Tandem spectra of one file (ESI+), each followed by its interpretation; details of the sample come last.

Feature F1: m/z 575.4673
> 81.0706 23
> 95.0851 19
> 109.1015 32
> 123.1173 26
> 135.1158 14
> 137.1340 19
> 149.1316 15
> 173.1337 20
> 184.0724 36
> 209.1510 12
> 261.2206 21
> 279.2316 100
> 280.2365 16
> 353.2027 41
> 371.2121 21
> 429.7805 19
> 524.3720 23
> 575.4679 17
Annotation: Fragments with one fitting formula: 123.1173 C9H15+, 109.1015 C8H13+, 81.0706 C6H9+. Eluted at 7.7 min.

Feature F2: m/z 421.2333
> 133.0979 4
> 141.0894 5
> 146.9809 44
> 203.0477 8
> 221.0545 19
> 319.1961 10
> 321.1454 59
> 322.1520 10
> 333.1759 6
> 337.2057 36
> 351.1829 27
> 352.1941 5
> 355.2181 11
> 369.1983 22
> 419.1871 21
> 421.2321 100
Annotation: [M+Na]+ of C18H39O7P; best candidate, uncertain: Tri(butoxyethyl)phosphate, CCCCOCCOP(=O)(OCCOCCCC)OCCOCCCC. Eluted at 7.3 min.

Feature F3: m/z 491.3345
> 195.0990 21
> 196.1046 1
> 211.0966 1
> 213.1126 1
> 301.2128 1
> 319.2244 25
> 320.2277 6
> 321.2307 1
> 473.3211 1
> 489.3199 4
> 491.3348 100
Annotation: No annotation. Eluted at 8.0 min.

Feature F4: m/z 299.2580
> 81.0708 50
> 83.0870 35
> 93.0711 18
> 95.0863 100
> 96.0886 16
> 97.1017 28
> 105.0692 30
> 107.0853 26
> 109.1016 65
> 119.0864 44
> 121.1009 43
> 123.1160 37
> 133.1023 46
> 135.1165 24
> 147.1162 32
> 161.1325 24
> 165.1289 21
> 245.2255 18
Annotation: A weak lead: FA 18:1;O, C18H34O3, [M+H]+. Eluted at 8.0 min.
Peak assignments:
81.0708 C6H9+
93.0711 C7H9+
95.0863 C7H11+
97.1017 C7H13+
107.0853 C8H11+
109.1016 C8H13+
119.0864 C9H11+
121.1009 C9H13+
133.1023 C10H13+
135.1165 C10H15+
147.1162 C11H15+
161.1325 C12H17+

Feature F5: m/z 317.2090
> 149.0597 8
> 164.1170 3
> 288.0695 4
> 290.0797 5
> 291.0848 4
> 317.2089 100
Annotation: The ion is C18H30NaO3+. Another ion of the same compound would help confirm this. Eluted at 7.2 min.

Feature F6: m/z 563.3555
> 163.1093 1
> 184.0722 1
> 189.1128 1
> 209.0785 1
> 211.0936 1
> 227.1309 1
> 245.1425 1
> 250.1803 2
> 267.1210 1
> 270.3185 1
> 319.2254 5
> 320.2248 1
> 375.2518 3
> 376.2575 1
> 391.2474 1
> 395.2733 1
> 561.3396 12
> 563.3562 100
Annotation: Ion formula probably C30H52NaO8+. Eluted at 8.0 min.

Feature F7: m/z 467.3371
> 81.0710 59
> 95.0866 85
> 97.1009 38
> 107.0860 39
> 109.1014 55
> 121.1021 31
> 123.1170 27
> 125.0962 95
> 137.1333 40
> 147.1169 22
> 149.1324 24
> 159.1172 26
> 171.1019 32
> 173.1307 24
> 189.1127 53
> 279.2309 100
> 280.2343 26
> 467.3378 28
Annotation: Ion formula probably C27H47O6+. Eluted at 7.2 min.
Peak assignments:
81.0710 C6H9+
95.0866 C7H11+
97.1009 C7H13+
107.0860 C8H11+
109.1014 C8H13+
121.1021 C9H13+
123.1170 C9H15+
125.0962 C8H13O+
137.1333 C10H17+
147.1169 C11H15+
149.1324 C11H17+
159.1172 C12H15+
171.1019 C9H15O3+
189.1127 C9H17O4+
467.3378 precursor

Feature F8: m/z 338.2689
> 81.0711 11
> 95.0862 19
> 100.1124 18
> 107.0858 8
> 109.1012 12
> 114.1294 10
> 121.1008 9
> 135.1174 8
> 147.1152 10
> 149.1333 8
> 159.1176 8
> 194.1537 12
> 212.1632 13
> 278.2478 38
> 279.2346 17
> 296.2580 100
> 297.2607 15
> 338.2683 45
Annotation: The ion is C20H36NO3+. Eluted at 7.6 min.

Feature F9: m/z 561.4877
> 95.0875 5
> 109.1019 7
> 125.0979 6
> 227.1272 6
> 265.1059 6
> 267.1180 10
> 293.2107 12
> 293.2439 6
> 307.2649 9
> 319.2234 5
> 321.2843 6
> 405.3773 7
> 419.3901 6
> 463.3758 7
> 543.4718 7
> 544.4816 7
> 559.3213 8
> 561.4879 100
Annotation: The ion is C36H65O4+. Eluted at 7.4 min.

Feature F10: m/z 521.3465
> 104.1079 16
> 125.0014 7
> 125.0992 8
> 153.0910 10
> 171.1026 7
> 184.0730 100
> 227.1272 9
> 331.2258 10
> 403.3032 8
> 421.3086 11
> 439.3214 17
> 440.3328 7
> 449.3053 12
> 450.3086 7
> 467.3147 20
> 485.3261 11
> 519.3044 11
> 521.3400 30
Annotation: Losses from the precursor: 2 H2O to 485.3261, 3 H2O to 467.3147. Eluted at 7.4 min.

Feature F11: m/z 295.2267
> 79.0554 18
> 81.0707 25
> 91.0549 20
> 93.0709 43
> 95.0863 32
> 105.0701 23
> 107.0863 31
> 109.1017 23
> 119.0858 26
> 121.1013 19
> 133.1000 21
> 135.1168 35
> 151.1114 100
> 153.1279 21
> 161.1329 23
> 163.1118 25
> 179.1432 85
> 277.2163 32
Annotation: Ion C18H31O3+, likely [M+H]+ of C18H30O3; structure open. Eluted at 7.2 min.
Peak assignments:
79.0554 C6H7+
81.0707 C6H9+
91.0549 C7H7+
93.0709 C7H9+
95.0863 C7H11+
105.0701 C8H9+
107.0863 C8H11+
109.1017 C8H13+
119.0858 C9H11+
121.1013 C9H13+
135.1168 C10H15+
151.1114 C10H15O+
153.1279 C10H17O+
161.1329 C12H17+
163.1118 C11H15O+
179.1432 C12H19O+
277.2163 C18H29O2+

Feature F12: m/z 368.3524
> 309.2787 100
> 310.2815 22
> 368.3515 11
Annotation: Ion C23H46NO2+, likely [M]+ of C23H46NO2; structure open. Eluted at 7.8 min.
Peak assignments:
309.2787 C20H37O2+
368.3515 precursor

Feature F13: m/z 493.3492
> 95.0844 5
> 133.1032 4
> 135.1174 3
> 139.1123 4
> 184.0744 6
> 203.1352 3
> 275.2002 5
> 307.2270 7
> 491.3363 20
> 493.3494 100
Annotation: Fragments with one fitting formula: 139.1123 C9H15O+, 135.1174 C10H15+. Eluted at 7.8 min.

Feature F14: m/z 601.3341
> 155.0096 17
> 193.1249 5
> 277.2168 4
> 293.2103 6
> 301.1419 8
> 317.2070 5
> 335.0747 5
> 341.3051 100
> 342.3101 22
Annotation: Likely the lipid LPI 18:0 (C27H53O12P, [M+H]+). Eluted at 7.4 min.
Peak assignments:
277.2168 C18H29O2+
301.1419 C11H26O7P+
335.0747 C9H20O11P+
341.3051 C21H41O3+

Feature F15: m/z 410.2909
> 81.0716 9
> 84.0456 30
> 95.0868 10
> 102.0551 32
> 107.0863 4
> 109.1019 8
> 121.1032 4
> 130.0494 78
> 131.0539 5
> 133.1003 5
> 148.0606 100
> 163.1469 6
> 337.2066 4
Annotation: Ion C23H40NO5+, likely [M+H]+ of C23H39NO5; structure open. This scan alone may not settle the call. Eluted at 7.5 min.
Peak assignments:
84.0456 C4H6NO+
95.0868 C7H11+
102.0551 C4H8NO2+
107.0863 C8H11+
109.1019 C8H13+
130.0494 C5H8NO3+
148.0606 C5H10NO4+

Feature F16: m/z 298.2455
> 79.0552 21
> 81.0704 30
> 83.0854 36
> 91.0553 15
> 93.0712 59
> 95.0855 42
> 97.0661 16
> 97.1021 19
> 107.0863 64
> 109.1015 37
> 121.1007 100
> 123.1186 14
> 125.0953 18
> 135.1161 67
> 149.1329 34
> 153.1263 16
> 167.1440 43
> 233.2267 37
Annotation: Ion formula probably C18H33O3+. The selected precursor is its M+1 isotope peak. Eluted at 7.7 min.

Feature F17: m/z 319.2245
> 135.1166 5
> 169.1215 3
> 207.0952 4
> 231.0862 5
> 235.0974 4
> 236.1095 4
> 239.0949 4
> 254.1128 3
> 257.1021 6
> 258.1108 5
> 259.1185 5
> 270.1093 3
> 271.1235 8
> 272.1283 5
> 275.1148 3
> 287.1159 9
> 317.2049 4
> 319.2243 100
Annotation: The ion is C18H32NaO3+. Another ion of the same compound would help confirm this. Eluted at 7.5 min.

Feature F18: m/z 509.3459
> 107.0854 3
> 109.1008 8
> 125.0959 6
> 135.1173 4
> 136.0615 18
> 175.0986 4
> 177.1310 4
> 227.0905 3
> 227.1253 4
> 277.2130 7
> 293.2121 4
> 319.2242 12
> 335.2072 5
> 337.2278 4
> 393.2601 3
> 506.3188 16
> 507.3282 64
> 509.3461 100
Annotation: Fragments with one fitting formula: 135.1173 C10H15+, 125.0959 C8H13O+, 107.0854 C8H11+. Eluted at 7.7 min.

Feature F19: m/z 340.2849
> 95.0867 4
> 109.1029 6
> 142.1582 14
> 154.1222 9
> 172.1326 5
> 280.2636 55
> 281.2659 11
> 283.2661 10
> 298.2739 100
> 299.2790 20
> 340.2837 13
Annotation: The ion is C20H38NO3+. This scan alone may not settle the call. Eluted at 8.0 min.
Peak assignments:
95.0867 C7H11+
154.1222 C9H16NO+
280.2636 C18H34NO+
298.2739 C18H36NO2+
340.2837 precursor

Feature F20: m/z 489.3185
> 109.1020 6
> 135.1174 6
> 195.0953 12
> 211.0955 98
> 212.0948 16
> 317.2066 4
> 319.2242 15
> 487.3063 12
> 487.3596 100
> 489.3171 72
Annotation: Fragments with one fitting formula: 135.1174 C10H15+, 109.1020 C8H13+. Eluted at 8.1 min.

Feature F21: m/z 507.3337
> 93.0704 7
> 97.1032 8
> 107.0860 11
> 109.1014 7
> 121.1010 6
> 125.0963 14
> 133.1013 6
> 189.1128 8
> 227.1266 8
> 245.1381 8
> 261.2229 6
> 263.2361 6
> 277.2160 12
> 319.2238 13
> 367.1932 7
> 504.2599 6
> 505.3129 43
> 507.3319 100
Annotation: Fragments with one fitting formula: 133.1013 C10H13+, 125.0963 C8H13O+, 121.1010 C9H13+, 109.1014 C8H13+, 107.0860 C8H11+, 93.0704 C7H9+. Eluted at 7.8 min.

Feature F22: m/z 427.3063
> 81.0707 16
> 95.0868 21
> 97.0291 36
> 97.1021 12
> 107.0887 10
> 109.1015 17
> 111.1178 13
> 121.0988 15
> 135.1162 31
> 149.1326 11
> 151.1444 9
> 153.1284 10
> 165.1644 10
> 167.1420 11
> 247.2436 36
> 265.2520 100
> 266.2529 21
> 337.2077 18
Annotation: Ion formula probably C24H43O6+. Eluted at 7.4 min.

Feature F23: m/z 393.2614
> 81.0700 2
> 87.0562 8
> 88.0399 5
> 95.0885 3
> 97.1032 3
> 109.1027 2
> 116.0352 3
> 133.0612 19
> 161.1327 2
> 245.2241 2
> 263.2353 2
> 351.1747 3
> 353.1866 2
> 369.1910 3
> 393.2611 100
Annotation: Fragments with one fitting formula: 161.1327 C12H17+, 88.0399 C3H6NO2+, 81.0700 C6H9+. Eluted at 7.2 min.

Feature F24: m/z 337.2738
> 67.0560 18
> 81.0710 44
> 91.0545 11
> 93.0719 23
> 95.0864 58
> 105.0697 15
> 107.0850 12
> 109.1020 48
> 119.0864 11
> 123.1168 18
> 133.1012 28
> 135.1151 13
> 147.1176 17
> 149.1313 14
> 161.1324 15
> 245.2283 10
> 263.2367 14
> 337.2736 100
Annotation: A weak lead: MG 18:2, C21H38O4, [M+H-H2O]+. Eluted at 8.2 min.
Peak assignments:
81.0710 C6H9+
91.0545 C7H7+
95.0864 C7H11+
105.0697 C8H9+
107.0850 C8H11+
109.1020 C8H13+
119.0864 C9H11+
123.1168 C9H15+
133.1012 C10H13+
147.1176 C11H15+
161.1324 C12H17+
263.2367 C18H31O+
337.2736 precursor

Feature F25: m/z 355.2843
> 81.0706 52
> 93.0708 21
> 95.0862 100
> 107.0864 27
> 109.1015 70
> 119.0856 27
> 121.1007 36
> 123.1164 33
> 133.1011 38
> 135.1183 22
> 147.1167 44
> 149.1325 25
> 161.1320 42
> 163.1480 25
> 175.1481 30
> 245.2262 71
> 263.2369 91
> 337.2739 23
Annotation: Ion C21H39O4+, likely [M+H]+ of C21H38O4; structure open. Eluted at 8.1 min.
Peak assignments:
81.0706 C6H9+
93.0708 C7H9+
95.0862 C7H11+
107.0864 C8H11+
109.1015 C8H13+
119.0856 C9H11+
121.1007 C9H13+
123.1164 C9H15+
133.1011 C10H13+
147.1167 C11H15+
149.1325 C11H17+
161.1320 C12H17+
163.1480 C12H19+
175.1481 C13H19+
245.2262 C18H29+
263.2369 C18H31O+
337.2739 C21H37O3+

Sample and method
Source given for the study: food metagenome
Instrument: maXis
Preparation in this study: Standard ethanol extraction; C18 reversed-phase UHPLC; Bruker maXis Impact QTOF, positive polarity LC-MS/MS.
Method: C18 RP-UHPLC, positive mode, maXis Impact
Material: poppy seed
Extract: ethanol
Study: GFOP - Food - Plate11 grain nut
Accession: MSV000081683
